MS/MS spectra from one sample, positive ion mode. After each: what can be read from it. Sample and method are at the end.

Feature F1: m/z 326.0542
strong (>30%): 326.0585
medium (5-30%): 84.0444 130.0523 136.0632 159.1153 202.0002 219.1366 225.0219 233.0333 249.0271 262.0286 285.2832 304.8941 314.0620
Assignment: By mass alone: 84.0444 C4H6NO+. Often a marker: 84.0444 (glutamate or glutamine fragment); isomers are possible. tR 42 s.

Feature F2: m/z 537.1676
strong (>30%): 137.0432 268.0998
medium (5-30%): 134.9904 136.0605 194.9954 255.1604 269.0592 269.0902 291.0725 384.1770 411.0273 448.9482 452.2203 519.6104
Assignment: Tentatively Inosine, O=c1nc[nH]c2c1ncn2C1OC(CO)C(O)C1O (C10H12N4O5, [2M+H]+). Another ion of the same compound would help confirm this. tR 65 s.

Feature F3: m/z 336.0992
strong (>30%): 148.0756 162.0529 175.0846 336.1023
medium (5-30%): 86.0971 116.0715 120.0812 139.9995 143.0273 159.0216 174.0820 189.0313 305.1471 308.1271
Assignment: Ion formula probably C15H18N3O4S+. This scan alone may not settle the call. tR 118 s.

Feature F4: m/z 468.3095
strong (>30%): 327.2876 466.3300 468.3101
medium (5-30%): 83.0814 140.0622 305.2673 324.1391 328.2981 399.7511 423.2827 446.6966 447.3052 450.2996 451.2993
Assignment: Ion formula probably C29H42NO4+. tR 292 s.

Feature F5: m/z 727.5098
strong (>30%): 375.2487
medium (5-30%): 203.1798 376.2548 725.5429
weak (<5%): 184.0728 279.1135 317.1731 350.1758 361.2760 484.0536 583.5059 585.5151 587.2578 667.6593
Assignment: Ion formula probably C42H72NaO8+. tR 337 s.

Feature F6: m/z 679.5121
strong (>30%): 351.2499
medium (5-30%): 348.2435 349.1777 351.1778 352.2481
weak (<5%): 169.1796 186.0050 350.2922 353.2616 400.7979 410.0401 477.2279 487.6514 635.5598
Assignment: A weak lead: MG 16:1, C19H36O4, [2M+Na]+. Another ion of the same compound would help confirm this. tR 354 s.

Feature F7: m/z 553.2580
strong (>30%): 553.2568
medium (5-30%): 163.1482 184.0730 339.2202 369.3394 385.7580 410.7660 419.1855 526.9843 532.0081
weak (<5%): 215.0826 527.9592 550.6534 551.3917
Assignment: By mass alone: 163.1482 C12H19+. tR 449 s.

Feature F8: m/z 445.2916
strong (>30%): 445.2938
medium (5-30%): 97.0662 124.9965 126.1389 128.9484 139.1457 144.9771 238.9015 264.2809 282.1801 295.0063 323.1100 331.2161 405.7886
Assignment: Ion formula probably C25H42NaO5+. Another ion of the same compound would help confirm this. tR 471 s.

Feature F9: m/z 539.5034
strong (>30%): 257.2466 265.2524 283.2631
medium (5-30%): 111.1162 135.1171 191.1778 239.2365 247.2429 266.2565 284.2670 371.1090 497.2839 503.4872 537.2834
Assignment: Ion formula C34H67O4+; adduct and structure open. This scan alone may not settle the call. tR 482 s.

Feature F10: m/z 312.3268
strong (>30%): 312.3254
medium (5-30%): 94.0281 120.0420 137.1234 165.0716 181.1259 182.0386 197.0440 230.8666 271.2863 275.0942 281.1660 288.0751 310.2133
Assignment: Ion formula probably C20H42NO+. This scan alone may not settle the call. tR 526 s.

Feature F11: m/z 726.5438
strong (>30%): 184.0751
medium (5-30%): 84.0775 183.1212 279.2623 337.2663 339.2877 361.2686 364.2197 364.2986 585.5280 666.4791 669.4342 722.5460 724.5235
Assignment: Ion formula probably C41H77NO7P+. Likely class: Glycerophospholipids. tR 533 s.

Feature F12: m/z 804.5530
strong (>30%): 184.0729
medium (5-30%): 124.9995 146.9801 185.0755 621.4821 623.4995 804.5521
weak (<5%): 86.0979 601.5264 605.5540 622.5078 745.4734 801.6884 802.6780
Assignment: Probably PC 38:7, C46H78NO8P, as [M+H]+. This scan alone may not settle the call. tR 539 s.

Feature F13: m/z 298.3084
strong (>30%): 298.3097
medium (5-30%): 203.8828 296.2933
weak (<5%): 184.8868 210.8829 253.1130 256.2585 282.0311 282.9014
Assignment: Ion formula probably C19H40NO+. This scan alone may not settle the call. tR 593 s.

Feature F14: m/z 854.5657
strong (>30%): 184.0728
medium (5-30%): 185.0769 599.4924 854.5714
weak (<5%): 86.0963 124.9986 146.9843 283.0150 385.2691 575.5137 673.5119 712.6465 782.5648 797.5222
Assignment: Ion formula probably C50H81NO8P+. tR 628 s.

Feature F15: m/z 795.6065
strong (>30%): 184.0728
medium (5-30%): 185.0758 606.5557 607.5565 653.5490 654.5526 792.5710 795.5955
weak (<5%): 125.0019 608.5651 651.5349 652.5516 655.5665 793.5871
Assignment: Probably PC O-38:5, C46H84NO7P, as [M+H]+. The selected precursor is its M+1 isotope peak. tR 630 s.

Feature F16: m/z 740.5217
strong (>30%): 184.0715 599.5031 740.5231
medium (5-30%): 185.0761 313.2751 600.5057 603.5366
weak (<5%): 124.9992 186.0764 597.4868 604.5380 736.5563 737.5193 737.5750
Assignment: Ion formula C41H75NO8P+; adduct and structure open. This scan alone may not settle the call. tR 683 s.

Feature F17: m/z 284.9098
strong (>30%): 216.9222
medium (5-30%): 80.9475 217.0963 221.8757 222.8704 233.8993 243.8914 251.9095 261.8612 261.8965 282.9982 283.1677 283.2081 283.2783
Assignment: Reads as inorganic or metal-containing ion. tR 858 s.

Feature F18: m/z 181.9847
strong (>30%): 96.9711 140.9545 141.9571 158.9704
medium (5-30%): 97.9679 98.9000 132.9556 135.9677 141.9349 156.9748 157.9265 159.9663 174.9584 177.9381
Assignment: Reads as inorganic or metal-containing ion. tR 887 s.

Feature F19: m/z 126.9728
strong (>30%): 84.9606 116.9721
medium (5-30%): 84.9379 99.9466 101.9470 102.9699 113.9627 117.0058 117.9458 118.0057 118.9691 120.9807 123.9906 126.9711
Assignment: Reads as inorganic or metal-containing ion. tR 901 s.

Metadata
Mass spectrometer: maXis
Sample metadata: run type: pooled QC
Dataset: CalTech murine model autism study
Accession: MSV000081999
